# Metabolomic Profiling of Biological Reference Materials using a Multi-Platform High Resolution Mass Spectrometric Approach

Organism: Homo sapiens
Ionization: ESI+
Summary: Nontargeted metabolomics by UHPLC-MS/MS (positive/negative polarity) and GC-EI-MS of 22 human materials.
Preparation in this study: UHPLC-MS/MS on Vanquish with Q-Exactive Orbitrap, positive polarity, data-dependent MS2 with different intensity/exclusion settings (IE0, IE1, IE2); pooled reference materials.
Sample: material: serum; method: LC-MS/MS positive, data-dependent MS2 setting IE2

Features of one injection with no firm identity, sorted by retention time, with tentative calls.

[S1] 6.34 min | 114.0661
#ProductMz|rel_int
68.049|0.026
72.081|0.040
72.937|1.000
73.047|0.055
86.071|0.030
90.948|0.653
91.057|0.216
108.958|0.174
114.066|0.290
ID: Ion formula probably C4H8N3O+. This spectrum alone may not be enough to confirm it. Much of the strong signal is not assigned to this ion.

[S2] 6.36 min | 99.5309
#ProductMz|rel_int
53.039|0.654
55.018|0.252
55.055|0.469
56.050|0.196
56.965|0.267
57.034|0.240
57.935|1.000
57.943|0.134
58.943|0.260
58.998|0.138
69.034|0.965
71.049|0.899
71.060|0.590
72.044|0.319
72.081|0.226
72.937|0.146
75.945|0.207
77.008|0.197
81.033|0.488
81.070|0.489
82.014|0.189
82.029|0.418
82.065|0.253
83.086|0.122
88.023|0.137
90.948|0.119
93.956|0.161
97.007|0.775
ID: No confident formula. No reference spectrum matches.

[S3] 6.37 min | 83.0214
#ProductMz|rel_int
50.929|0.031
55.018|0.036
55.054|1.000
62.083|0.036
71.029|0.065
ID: Ion formula probably CH4N2NaO+.
